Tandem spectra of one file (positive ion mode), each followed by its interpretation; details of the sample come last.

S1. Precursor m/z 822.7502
79.055   6 [C6H7+]; 81.070   39 [C6H9+]; 83.086   33 [C6H11+]; 85.102   27 [C6H13+]; 87.045   14 [C4H7O2+]; 93.070   8 [C7H9+]; 95.086   51 [C7H11+]; 97.066   5 [C6H9O+]; 97.102   16 [C7H13+]; 99.081   9 [C6H11O+]; 107.087   6 [C8H11+]; 109.101   29 [C8H13+]; 111.081   13 [C7H11O+]; 111.118   6 [C8H15+]; 115.076   19 [C6H11O2+]; 117.091   31 [C6H13O2+]; 121.101   23 [C9H13+]; 123.117   19 [C9H15+]; 135.117   15 [C10H15+]; 137.132   8 [C10H17+]; 175.133   12 [C9H19O3+]; 219.210   11; 233.175   7 [C12H25O4+]; 237.225   7; 239.237   13 [C16H31O+]; 313.273   27; 314.278   9; 523.473   14 [C33H63O4+]; 537.485   8; 549.488   94 [C35H65O4+]; 550.490   42; 551.503   100; 552.506   40; 553.520   5 [C35H69O4+]; 563.513   6; 577.516   8
Annotation: Ion formula C51H100NO6+; adduct and structure open. Class: Glycerolipids. Eluted at 6.2 min.

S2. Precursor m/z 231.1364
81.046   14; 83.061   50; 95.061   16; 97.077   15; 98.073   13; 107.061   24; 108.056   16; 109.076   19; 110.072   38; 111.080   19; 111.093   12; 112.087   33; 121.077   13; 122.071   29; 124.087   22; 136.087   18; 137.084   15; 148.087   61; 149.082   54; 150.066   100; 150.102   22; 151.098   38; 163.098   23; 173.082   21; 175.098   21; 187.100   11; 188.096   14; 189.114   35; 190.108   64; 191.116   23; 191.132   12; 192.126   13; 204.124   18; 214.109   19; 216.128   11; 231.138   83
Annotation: By mass alone: 151.098 C7H11N4+, 136.087 C7H10N3+, 124.087 C6H10N3+, 122.071 C6H8N3+, 112.087 C5H10N3+, 110.072 C5H8N3+, 109.076 C6H9N2+, 108.056 C5H6N3+, 95.061 C5H7N2+, 83.061 C4H7N2+. Possible markers: 110.072 (histidine immonium). No confident formula. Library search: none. Eluted at 6.2 min.

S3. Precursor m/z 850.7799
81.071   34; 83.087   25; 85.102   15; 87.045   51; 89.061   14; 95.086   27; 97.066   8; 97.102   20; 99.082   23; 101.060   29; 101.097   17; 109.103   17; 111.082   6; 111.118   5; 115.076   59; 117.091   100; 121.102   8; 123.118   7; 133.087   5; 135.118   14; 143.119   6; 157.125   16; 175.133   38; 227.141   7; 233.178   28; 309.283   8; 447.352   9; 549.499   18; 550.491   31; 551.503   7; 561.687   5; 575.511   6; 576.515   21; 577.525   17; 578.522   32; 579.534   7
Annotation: Ion formula probably C53H102NO6+. What was isolated is the M+2 isotope of that ion. Eluted at 6.2 min.

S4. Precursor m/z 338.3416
79.055   5 [C6H7+]; 81.071   28 [C6H9+]; 83.086   74 [C6H11+]; 85.077   4; 85.103   20; 86.061   5 [C4H8NO+]; 93.071   15; 95.086   35 [C7H11+]; 97.066   14; 97.102   52 [C7H13+]; 100.077   15; 107.087   20 [C8H11+]; 109.102   26 [C8H13+]; 111.082   17; 111.118   22 [C8H15+]; 112.088   4; 114.093   18; 121.102   20 [C9H13+]; 123.118   15 [C9H15+]; 125.098   18; 125.133   4 [C9H17+]; 128.108   11 [C7H14NO+]; 135.117   27 [C10H15+]; 137.134   6; 139.113   7; 149.083   4; 149.134   17; 153.129   5 [C10H17O+ (loss of C12H27N)]; 163.150   15 [C12H19+ (loss of C10H25NO)]; 177.166   5; 233.229   4; 298.314   5; 303.304   33; 321.314   31; 322.321   6; 338.342   100 [C22H44NO+ precursor]
Annotation: Ion formula C22H44NO+; adduct and structure open. A better scan would help confirm this. Eluted at 6.2 min.

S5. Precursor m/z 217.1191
81.045   19 [C4H5N2+ (loss of C6H8N4)]; 83.061   14 [C4H7N2+ (loss of C6H6N4)]; 95.061   20 [C5H7N2+ (loss of C5H6N4)]; 97.077   21 [C5H9N2+ (loss of C5H4N4)]; 107.061   14 [C6H7N2+ (loss of C4H6N4)]; 108.056   16 [C5H6N3+ (loss of C5H7N3)]; 109.076   24 [C6H9N2+ (loss of C4H4N4)]; 110.072   60 [C5H8N3+ (loss of C5H5N3)]; 111.080   18; 112.087   15 [C5H10N3+ (loss of C5H3N3)]; 113.964   18; 122.072   22 [C6H8N3+ (loss of C4H5N3)]; 124.087   14 [C6H10N3+ (loss of C4H3N3)]; 134.071   65 [C7H8N3+ (loss of C3H5N3)]; 135.068   38; 136.076   20; 136.088   58; 137.084   35; 148.087   22 [C8H10N3+ (loss of C2H3N3)]; 149.082   43 [C7H9N4+ (loss of C3H4N2)]; 150.104   14; 151.098   19 [C7H11N4+ (loss of C3H2N2)]; 160.089   18; 161.083   20 [C8H9N4+ (loss of C2H4N2)]; 163.097   16; 175.098   92 [C9H11N4+ (loss of CH2N2)]; 176.095   74; 176.103   18; 177.102   36 [C8H11N5+•]; 177.116   43; 178.110   25; 190.111   20; 200.096   15; 201.114   20; 202.109   15; 217.120   100 [C10H13N6+ precursor]
Annotation: Ion formula probably C10H13N6+. A better scan would help confirm this. Eluted at 6.3 min.

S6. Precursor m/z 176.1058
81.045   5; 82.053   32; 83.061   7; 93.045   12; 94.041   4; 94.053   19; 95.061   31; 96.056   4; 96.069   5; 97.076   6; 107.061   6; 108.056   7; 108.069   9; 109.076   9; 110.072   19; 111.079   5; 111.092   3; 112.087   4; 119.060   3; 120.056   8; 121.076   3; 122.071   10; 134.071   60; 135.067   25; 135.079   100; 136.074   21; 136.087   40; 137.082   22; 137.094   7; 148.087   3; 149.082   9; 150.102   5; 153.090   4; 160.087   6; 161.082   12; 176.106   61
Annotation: By mass alone: 149.082 C7H9N4+, 135.067 C6H7N4+, 134.071 C7H8N3+, 122.071 C6H8N3+, 120.056 C6H6N3+, 110.072 C5H8N3+, 109.076 C6H9N2+, 108.056 C5H6N3+, 107.061 C6H7N2+. Possible markers: 110.072 (histidine immonium). No confident formula. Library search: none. Eluted at 6.2 min.

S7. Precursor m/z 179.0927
81.045   4; 83.061   5 [C4H7N2+ (loss of C4H4N2O)]; 95.061   28 [C5H7N2+ (loss of C3H4N2O)]; 96.056   8 [C4H6N3+ (loss of C4H5NO)]; 97.076   15 [C5H9N2+ (loss of C3H2N2O)]; 98.072   5 [C4H8N3+ (loss of C4H3NO)]; 109.076   6 [C6H9N2+ (loss of C2H2N2O)]; 110.072   20 [C5H8N3+ (loss of C3H3NO)]; 111.081   4; 111.092   10 [C6H11N2+ (loss of C2N2O)]; 111.969   12; 112.087   16 [C5H10N3+ (loss of C3HNO)]; 113.964   4; 116.972   14; 120.056   7 [C6H6N3+ (loss of C2H5NO)]; 121.076   6 [C7H9N2+ (loss of CH2N2O)]; 122.071   10 [C6H8N3+ (loss of C2H3NO)]; 123.092   5 [C7H11N2+ (loss of CN2O)]; 124.087   4 [C6H10N3+ (loss of C2HNO)]; 129.979   6; 134.071   5 [C7H8N3+ (loss of CH3NO)]; 136.087   24 [C7H10N3+ (loss of HNCO)]; 137.082   100 [C6H9N4+ (loss of C2H2O)]; 137.106   6; 138.068   4; 138.086   8; 138.102   22; 139.061   4; 139.098   15; 139.988   5; 155.974   5; 161.082   7 [C8H9N4+ (loss of H2O)]; 162.102   8; 163.097   6; 164.118   4; 179.093   20 [C8H11N4O+ precursor]
Annotation: Likely formula C8H10N4O ([M+H]+, ion C8H11N4O+). Eluted at 6.1 min.

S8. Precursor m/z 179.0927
81.045   5 [C4H5N2+ (loss of C4H6N2O)]; 83.061   4 [C4H7N2+ (loss of C4H4N2O)]; 95.061   25 [C5H7N2+ (loss of C3H4N2O)]; 96.056   8 [C4H6N3+ (loss of C4H5NO)]; 97.076   13 [C5H9N2+ (loss of C3H2N2O)]; 98.072   4; 99.056   4; 109.076   6 [C6H9N2+ (loss of C2H2N2O)]; 110.072   21 [C5H8N3+ (loss of C3H3NO)]; 111.092   9 [C6H11N2+ (loss of C2N2O)]; 111.969   12; 112.087   16 [C5H10N3+ (loss of C3HNO)]; 113.964   4; 116.972   15; 120.056   7 [C6H6N3+ (loss of C2H5NO)]; 121.076   6 [C7H9N2+ (loss of CH2N2O)]; 122.072   10 [C6H8N3+ (loss of C2H3NO)]; 123.092   4; 124.087   4; 129.979   4; 134.071   4 [C7H8N3+ (loss of CH3NO)]; 136.087   22 [C7H10N3+ (loss of HNCO)]; 137.082   100 [C6H9N4+ (loss of C2H2O)]; 137.107   5; 138.067   5 [C6H8N3O+ (loss of C2H3N)]; 138.086   7; 138.102   21; 139.061   5 [C5H7N4O+ (loss of C3H4)]; 139.098   14; 139.988   6; 155.975   6; 161.082   7 [C8H9N4+ (loss of H2O)]; 162.102   9; 163.097   6; 164.118   4; 179.093   21 [C8H11N4O+ precursor]
Annotation: Likely formula C8H10N4O ([M+H]+, ion C8H11N4O+). Eluted at 6.2 min.

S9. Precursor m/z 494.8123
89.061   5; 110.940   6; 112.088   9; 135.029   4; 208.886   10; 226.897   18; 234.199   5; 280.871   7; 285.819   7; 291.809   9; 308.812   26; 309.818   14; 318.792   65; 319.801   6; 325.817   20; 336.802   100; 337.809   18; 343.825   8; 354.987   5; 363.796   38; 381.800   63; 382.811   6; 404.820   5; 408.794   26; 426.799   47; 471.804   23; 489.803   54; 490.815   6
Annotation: Likely inorganic or metal-containing ion. Eluted at 6.2 min.

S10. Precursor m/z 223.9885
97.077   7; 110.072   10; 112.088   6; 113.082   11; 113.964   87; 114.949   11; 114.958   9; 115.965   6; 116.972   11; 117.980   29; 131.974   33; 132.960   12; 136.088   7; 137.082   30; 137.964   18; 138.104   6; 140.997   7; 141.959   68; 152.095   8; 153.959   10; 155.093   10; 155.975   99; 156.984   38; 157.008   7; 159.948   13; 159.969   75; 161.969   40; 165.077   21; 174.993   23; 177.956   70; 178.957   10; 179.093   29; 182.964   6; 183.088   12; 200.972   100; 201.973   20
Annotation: Likely inorganic or metal-containing ion. Eluted at 6.2 min.

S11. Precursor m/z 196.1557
83.061   25 [C4H7N2+ (loss of C5H11N3)]; 84.082   10 [C5H10N+ (loss of C4H8N4)]; 85.077   29 [C4H9N2+ (loss of C5H9N3)]; 87.093   13 [C4H11N2+ (loss of C5H7N3)]; 95.062   13; 97.076   30 [C5H9N2+ (loss of C4H9N3)]; 98.073   13; 109.076   24 [C6H9N2+ (loss of C3H9N3)]; 110.072   98 [C5H8N3+ (loss of C4H10N2)]; 111.092   40 [C6H11N2+ (loss of C3H7N3)]; 112.087   72 [C5H10N3+ (loss of C4H8N2)]; 113.083   36 [C4H9N4+ (loss of C5H9N)]; 113.108   15 [C6H13N2+ (loss of C3H5N3)]; 113.964   26; 114.103   26 [C5H12N3+ (loss of C4H6N2)]; 124.087   19 [C6H10N3+ (loss of C3H8N2)]; 126.068   10; 126.104   13; 131.974   21; 136.088   12; 137.082   50 [C6H9N4+ (loss of C3H9N)]; 137.109   15; 138.102   49 [C7H12N3+ (loss of C2H6N2)]; 149.084   11; 150.104   11; 151.098   100 [C7H11N4+ (loss of C2H7N)]; 152.120   14; 153.115   21; 154.099   13; 154.136   12; 155.058   11; 155.093   43; 155.131   21; 179.093   64; 179.129   35 [C9H15N4+ (loss of NH3)]; 196.156   47 [C9H18N5+ precursor]
Annotation: Ion formula probably C9H18N5+. Eluted at 6.1 min.

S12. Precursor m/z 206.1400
83.061   30 [C4H7N2+ (loss of C6H9N3)]; 85.076   16 [C4H9N2+ (loss of C6H7N3)]; 95.061   27 [C5H7N2+ (loss of C5H9N3)]; 97.076   41 [C5H9N2+ (loss of C5H7N3)]; 98.072   26 [C4H8N3+ (loss of C6H8N2)]; 109.076   31 [C6H9N2+ (loss of C4H7N3)]; 110.072   45 [C5H8N3+ (loss of C5H8N2)]; 111.080   18; 111.092   24 [C6H11N2+ (loss of C4H5N3)]; 112.087   46 [C5H10N3+ (loss of C5H6N2)]; 113.964   34; 115.964   82; 122.071   38 [C6H8N3+ (loss of C4H8N2)]; 123.068   14; 123.092   34 [C7H11N2+ (loss of C3H5N3)]; 124.087   47 [C6H10N3+ (loss of C4H6N2)]; 131.974   15; 133.975   32; 136.087   25 [C7H10N3+ (loss of C3H6N2)]; 137.082   55 [C6H9N4+ (loss of C4H7N)]; 138.103   20 [C7H12N3+ (loss of C3H4N2)]; 148.087   44 [C8H10N3+ (loss of C2H6N2)]; 149.084   23; 150.103   32 [C8H12N3+ (loss of C2H4N2)]; 161.082   29 [C8H9N4+ (loss of C2H7N)]; 162.103   15 [C9H12N3+ (loss of CH4N2)]; 163.098   54 [C8H11N4+ (loss of C2H5N)]; 164.095   61; 164.120   29; 165.079   22; 165.113   100 [C8H13N4+ (loss of C2H3N)]; 166.111   33; 179.093   24; 184.002   16; 189.113   39 [C10H13N4+ (loss of NH3)]; 206.140   88 [C10H16N5+ precursor]
Annotation: Ion formula probably C10H16N5+. Eluted at 6.2 min.

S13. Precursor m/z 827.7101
81.071   12 [C6H9+]; 83.087   14; 87.044   29 [C4H7O2+]; 89.061   8; 95.087   11 [C7H11+]; 97.066   15 [C6H9O+]; 97.102   6 [C7H13+]; 99.081   23 [C6H11O+]; 101.060   22 [C5H9O2+]; 101.097   11 [C6H13O+]; 109.102   6 [C8H13+]; 111.082   4; 115.076   46 [C6H11O2+]; 117.091   77 [C6H13O2+]; 118.095   6; 121.102   3 [C9H13+]; 131.071   4 [C6H11O3+]; 133.087   4; 143.119   10; 157.124   14; 173.119   4; 175.133   35 [C9H19O3+]; 227.141   6 [C14H20NaO+]; 233.178   13; 309.283   4; 544.112   4; 549.501   4 [C37H66NaO+]; 550.494   4; 551.511   6; 571.479   14; 777.074   4; 780.753   5; 827.708   100 [C51H96NaO6+ precursor]
Annotation: Ion formula probably C51H96NaO6+. The call may need more than this one scan. Eluted at 6.2 min.

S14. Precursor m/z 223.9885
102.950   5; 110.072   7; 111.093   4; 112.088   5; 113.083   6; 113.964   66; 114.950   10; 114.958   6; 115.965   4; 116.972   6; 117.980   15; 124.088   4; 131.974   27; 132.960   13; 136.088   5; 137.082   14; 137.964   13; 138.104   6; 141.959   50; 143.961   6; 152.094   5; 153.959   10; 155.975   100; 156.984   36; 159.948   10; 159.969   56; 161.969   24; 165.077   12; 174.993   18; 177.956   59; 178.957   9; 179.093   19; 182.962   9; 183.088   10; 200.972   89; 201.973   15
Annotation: Likely inorganic or metal-containing ion. Eluted at 6.1 min.

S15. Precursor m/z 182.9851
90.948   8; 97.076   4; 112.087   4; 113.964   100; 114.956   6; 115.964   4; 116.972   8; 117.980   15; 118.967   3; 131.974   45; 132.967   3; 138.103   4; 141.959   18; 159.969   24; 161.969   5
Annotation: Likely inorganic or metal-containing ion. Eluted at 6.2 min.

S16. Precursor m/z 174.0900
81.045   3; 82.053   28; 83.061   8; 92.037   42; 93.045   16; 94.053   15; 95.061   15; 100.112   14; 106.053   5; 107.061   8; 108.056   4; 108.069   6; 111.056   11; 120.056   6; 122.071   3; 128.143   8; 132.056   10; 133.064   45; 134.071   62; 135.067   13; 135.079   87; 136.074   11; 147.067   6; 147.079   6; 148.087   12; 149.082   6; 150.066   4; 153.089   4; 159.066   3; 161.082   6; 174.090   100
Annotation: By mass alone: 147.067 C7H7N4+, 135.067 C6H7N4+, 134.071 C7H8N3+, 132.056 C7H6N3+, 120.056 C6H6N3+, 107.061 C6H7N2+, 95.061 C5H7N2+. No confident formula. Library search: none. Eluted at 6.2 min.

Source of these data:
Listed for the study as a whole: Homo sapiens, environmental samples
MS platform: Orbitrap (Q-Exactive)
Study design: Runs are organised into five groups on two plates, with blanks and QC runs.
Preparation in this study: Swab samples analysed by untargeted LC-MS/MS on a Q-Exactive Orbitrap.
Material: swab
